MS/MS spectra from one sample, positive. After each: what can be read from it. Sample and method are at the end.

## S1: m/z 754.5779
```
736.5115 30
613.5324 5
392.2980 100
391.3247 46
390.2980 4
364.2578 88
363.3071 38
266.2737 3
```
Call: Tentative composition C43H81NO7P+. This scan alone may not settle the call. Retention time: 22.8 min.

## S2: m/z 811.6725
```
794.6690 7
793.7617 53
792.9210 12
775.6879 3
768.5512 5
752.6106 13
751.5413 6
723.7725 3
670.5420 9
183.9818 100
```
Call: Tentative composition C47H92N2O6P+. This scan alone may not settle the call. Much of the strong signal is not assigned to this ion. Retention time: 22.8 min.

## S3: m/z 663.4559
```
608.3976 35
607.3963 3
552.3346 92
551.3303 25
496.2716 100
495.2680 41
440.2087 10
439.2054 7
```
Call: [M+H]+ of C42H63O4P, probably Tris(2,4-di-tert-butylphenyl)phosphate, CC(C)(C)c1ccc(OP(=O)(Oc2ccc(C(C)(C)C)cc2C(C)(C)C)Oc2ccc(C(C)(C)C)cc2C(C)(C)C)c(C(C)(C)C)c1. Retention time: 22.9 min.

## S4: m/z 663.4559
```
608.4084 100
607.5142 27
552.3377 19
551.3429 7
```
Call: Composition C42H64O4P+; not identified further. This scan alone may not settle the call. Retention time: 22.9 min.

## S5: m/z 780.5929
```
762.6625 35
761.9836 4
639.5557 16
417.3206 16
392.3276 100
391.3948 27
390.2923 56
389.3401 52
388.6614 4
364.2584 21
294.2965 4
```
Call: Tentative composition C45H83NO7P+. Retention time: 22.9 min.

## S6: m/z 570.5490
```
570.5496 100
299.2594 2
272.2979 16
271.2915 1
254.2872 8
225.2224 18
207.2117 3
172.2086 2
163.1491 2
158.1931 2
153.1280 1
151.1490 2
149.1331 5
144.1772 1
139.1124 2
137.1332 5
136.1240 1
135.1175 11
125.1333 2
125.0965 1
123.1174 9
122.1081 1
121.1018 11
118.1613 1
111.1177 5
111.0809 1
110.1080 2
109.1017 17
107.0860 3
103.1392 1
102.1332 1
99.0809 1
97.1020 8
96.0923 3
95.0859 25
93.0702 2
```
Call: Tentative composition C35H72NO4+. This scan alone may not settle the call. Retention time: 22.9 min.
Peak formulas, by exact mass: m/z 570.5496 C35H72NO4+ (precursor); m/z 299.2594 C18H35O3+; m/z 225.2224 C15H29O+; m/z 207.2117 C15H27+; m/z 163.1491 C12H19+; m/z 153.1280 C10H17O+; m/z 151.1490 C11H19+; m/z 149.1331 C11H17+; m/z 139.1124 C9H15O+; m/z 137.1332 C10H17+; m/z 135.1175 C10H15+; m/z 125.1333 C9H17+; m/z 123.1174 C9H15+; m/z 121.1018 C9H13+; m/z 111.1177 C8H15+; m/z 111.0809 C7H11O+; m/z 109.1017 C8H13+; m/z 107.0860 C8H11+; m/z 99.0809 C6H11O+; m/z 97.1020 C7H13+; m/z 95.0859 C7H11+; m/z 93.0702 C7H9+

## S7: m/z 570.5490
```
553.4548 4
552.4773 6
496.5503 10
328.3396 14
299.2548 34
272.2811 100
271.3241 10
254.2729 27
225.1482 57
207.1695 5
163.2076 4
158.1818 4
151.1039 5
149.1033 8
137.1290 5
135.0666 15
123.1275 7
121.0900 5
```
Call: Tentative composition C35H72NO4+. This scan alone may not settle the call. Much of the strong signal is not assigned to this ion. Retention time: 22.9 min.

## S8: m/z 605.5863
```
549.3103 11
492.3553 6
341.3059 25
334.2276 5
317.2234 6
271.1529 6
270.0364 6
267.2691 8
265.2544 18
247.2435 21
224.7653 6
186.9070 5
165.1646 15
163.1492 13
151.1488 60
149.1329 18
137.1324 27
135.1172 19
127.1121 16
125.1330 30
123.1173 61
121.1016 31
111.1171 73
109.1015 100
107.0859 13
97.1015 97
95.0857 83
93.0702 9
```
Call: Candidate ion formulas, none certain: C40H77O3+, score 0.45. Fragments with one fitting formula: 165.1646 C12H21+, 163.1492 C12H19+, 151.1488 C11H19+, 149.1329 C11H17+, 137.1324 C10H17+, 135.1172 C10H15+, 127.1121 C8H15O+, 125.1330 C9H17+, 123.1173 C9H15+, 121.1016 C9H13+, 111.1171 C8H15+, 109.1015 C8H13+, 107.0859 C8H11+, 97.1015 C7H13+, 95.0857 C7H11+, 93.0702 C7H9+. Retention time: 22.9 min.

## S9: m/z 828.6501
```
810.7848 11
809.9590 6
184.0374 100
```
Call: Tentative composition C47H91NO8P+. This scan alone may not settle the call. Retention time: 22.9 min.
Peak formulas, by exact mass: m/z 184.0374 C4H11NO5P+

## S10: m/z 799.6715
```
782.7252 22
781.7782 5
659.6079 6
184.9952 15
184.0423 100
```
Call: Tentative composition C46H92N2O6P+. This scan alone may not settle the call. Retention time: 22.9 min.

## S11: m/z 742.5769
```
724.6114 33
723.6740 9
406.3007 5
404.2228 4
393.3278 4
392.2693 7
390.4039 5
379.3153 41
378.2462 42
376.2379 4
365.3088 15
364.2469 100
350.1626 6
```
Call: Tentative composition C42H81NO7P+. Retention time: 22.9 min.

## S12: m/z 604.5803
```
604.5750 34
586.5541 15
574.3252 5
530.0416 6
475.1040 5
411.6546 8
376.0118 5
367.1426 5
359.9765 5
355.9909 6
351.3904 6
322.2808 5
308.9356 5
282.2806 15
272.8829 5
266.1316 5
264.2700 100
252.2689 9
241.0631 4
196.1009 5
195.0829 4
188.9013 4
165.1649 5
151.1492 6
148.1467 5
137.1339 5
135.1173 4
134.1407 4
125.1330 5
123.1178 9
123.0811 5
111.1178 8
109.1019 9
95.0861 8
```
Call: Fragments with one fitting formula: 151.1492 C11H19+, 123.1178 C9H15+, 123.0811 C8H11O+, 111.1178 C8H15+, 109.1019 C8H13+, 95.0861 C7H11+. Retention time: 23.0 min.

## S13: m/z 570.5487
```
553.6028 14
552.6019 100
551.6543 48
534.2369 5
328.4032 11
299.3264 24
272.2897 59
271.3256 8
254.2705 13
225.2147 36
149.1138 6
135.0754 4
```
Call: Tentative composition C35H72NO4+. This scan alone may not settle the call. Much of the strong signal is not assigned to this ion. Retention time: 23.0 min.

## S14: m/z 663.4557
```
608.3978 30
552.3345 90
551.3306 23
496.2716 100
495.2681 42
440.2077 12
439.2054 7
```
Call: [M+H]+ of C42H63O4P, probably Tris(2,4-di-tert-butylphenyl)phosphate, CC(C)(C)c1ccc(OP(=O)(Oc2ccc(C(C)(C)C)cc2C(C)(C)C)Oc2ccc(C(C)(C)C)cc2C(C)(C)C)c(C(C)(C)C)c1. Retention time: 23.0 min.

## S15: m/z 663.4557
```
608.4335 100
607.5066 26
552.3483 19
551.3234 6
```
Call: Composition C42H64O4P+; not identified further. This scan alone may not settle the call. Retention time: 23.0 min.

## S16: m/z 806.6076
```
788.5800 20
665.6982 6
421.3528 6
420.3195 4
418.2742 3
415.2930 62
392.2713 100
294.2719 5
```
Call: Composition C47H85NO7P+; not identified further. Likely class: Glycerophospholipids. This scan alone may not settle the call. Retention time: 23.1 min.

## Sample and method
Organism or sample type: Homo sapiens
Instrument: LTQ Orbitrap Velos
Material: cells
Time: 24 h
Strain: HEK293T-ACE2
Treatment: SARS-CoV-2 infection (USA-WA1/2020)
Project: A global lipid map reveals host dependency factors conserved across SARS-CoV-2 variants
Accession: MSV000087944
